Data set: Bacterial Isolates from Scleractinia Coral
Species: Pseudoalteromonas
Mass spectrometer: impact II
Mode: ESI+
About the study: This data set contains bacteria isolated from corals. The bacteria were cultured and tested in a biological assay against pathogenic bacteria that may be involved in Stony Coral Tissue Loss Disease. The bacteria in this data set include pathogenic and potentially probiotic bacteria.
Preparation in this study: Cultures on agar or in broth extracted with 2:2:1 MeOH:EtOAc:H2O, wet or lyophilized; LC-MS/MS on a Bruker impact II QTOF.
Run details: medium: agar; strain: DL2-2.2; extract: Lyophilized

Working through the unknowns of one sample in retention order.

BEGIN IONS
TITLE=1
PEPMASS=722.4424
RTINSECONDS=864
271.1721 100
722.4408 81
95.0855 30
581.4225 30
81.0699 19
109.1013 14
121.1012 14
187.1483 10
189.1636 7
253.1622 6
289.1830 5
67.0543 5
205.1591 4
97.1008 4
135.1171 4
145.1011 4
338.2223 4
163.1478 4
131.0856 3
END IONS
Losses from the precursor: C2H8NO4P to 581.4225. Small ions: 121.1012 C9H13+, 109.1013 C8H13+, 95.0855 C7H11+, 81.0699 C6H9+.

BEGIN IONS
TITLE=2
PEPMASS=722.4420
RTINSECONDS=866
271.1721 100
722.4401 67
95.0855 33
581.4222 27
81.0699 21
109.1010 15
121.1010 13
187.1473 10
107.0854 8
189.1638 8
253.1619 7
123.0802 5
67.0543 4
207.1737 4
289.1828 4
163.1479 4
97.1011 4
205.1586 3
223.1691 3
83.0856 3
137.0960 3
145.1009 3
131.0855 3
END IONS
Losses from the precursor: C2H8NO4P to 581.4222. Small ions: 123.0802 C8H11O+, 121.1010 C9H13+, 109.1010 C8H13+, 107.0854 C8H11+, 95.0855 C7H11+, 81.0699 C6H9+.

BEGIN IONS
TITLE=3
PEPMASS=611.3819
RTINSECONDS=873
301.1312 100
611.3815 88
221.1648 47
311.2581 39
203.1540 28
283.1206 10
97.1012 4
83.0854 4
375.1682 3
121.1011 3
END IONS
Ranked ion formulas (unconfirmed): C37H52N2NaO4+ (100% of fragment height).

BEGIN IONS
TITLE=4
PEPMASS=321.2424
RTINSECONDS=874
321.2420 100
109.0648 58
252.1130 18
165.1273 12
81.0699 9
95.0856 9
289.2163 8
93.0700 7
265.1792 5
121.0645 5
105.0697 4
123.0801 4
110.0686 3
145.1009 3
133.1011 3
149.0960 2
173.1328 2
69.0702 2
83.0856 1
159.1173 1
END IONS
C20H33O3+; most likely C20H32O3 as [M+H]+. No structure assigned. (p = 0.81).
Annotated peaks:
  81.0699: C6H9+
  93.0700: C7H9+
  95.0856: C7H11+
  105.0697: C8H9+
  109.0648: C7H9O+
  121.0645: C8H9O+
  123.0801: C8H11O+
  133.1011: C10H13+
  145.1009: C11H13+
  149.0960: C10H13O+
  165.1273: C11H17O+
  265.1792: C16H25O3+ (C4H8 lost)
  289.2163: C19H29O2+ (CH4O lost)
  321.2420: C20H33O3+ (precursor)

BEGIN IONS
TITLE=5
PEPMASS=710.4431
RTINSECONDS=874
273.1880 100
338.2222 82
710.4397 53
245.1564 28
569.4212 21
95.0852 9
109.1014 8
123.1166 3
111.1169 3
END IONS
Small ions: 109.1014 C8H13+, 95.0852 C7H11+.

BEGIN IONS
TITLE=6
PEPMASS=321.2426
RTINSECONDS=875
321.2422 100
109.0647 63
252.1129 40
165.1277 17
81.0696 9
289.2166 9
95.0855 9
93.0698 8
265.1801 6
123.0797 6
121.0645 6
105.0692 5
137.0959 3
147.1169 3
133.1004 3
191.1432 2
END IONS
C20H33O3+; most likely C20H32O3 as [M+H]+. No structure assigned. (p = 0.80).
Annotated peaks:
  81.0696: C6H9+
  93.0698: C7H9+
  95.0855: C7H11+
  105.0692: C8H9+
  109.0647: C7H9O+
  121.0645: C8H9O+
  123.0797: C8H11O+
  133.1004: C10H13+
  137.0959: C9H13O+
  147.1169: C11H15+
  165.1277: C11H17O+
  265.1801: C16H25O3+ (C4H8 lost)
  289.2166: C19H29O2+ (CH4O lost)
  321.2422: C20H33O3+ (precursor)

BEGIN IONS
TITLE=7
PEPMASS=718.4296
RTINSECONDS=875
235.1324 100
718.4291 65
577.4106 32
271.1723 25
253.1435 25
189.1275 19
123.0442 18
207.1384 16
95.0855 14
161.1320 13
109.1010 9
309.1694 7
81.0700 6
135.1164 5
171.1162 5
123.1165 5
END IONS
Losses from the precursor: C2H8NO4P to 577.4106. Small ions: 161.1320 C12H17+, 135.1164 C10H15+, 123.0442 C7H7O2+, 109.1010 C8H13+, 95.0855 C7H11+, 81.0700 C6H9+.

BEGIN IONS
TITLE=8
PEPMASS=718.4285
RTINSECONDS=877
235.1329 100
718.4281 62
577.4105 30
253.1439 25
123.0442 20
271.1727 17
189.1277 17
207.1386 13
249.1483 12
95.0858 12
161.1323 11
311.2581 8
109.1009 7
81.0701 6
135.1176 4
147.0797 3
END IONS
Losses from the precursor: C2H8NO4P to 577.4105. Small ions: 161.1323 C12H17+, 123.0442 C7H7O2+, 109.1009 C8H13+, 95.0858 C7H11+, 81.0701 C6H9+.

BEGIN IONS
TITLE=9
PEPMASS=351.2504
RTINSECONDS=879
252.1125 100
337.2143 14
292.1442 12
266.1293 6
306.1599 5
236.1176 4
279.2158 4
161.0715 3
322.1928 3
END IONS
Composition C19H36NaO4+; not identified further. Another ion of the same compound would help confirm this. Some main peaks are unassigned, so the spectrum may be mixed.

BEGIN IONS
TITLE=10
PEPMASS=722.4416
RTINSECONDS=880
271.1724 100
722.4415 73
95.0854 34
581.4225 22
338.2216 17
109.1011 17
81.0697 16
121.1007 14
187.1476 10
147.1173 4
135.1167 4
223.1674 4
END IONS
Losses from the precursor: C2H8NO4P to 581.4225. Small ions: 121.1007 C9H13+, 109.1011 C8H13+, 95.0854 C7H11+, 81.0697 C6H9+.

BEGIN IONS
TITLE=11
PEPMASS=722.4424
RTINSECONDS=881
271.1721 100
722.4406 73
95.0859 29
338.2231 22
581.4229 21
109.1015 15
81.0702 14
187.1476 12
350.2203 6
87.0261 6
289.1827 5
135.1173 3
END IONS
Losses from the precursor: C2H8NO4P to 581.4229. Small ions: 109.1015 C8H13+, 95.0859 C7H11+, 81.0702 C6H9+. Ranked ion formulas (unconfirmed): C38H69KNO7S+ (100% of fragment height).

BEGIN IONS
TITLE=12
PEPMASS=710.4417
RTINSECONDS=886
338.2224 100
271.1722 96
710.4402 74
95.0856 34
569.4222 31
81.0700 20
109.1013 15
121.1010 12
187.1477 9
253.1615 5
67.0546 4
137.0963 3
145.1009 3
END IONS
Losses from the precursor: C2H8NO4P to 569.4222. Small ions: 121.1010 C9H13+, 109.1013 C8H13+, 95.0856 C7H11+, 81.0700 C6H9+.

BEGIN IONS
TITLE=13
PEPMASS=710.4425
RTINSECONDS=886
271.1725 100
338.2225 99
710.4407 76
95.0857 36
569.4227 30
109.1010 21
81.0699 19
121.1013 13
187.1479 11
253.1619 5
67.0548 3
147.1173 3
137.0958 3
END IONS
Losses from the precursor: C2H8NO4P to 569.4227. Small ions: 121.1013 C9H13+, 109.1010 C8H13+, 95.0857 C7H11+, 81.0699 C6H9+.

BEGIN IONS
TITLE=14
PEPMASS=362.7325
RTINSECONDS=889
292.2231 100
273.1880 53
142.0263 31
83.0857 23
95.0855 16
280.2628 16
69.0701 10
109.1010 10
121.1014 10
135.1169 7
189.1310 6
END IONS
Small ions: 135.1169 C10H15+, 121.1014 C9H13+, 109.1010 C8H13+, 95.0855 C7H11+, 83.0857 C6H11+, 69.0701 C5H9+.

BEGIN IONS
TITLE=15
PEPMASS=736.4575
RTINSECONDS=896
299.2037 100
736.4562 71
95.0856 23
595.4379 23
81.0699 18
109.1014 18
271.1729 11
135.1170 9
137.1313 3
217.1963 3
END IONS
Losses from the precursor: C2H8NO4P to 595.4379. Small ions: 135.1170 C10H15+, 109.1014 C8H13+, 95.0856 C7H11+, 81.0699 C6H9+.

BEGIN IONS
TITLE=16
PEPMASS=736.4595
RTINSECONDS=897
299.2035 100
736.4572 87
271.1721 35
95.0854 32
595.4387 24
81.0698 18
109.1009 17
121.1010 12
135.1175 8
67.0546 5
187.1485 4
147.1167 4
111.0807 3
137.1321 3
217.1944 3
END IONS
Losses from the precursor: C2H8NO4P to 595.4387. Small ions: 121.1010 C9H13+, 109.1009 C8H13+, 95.0854 C7H11+, 81.0698 C6H9+.
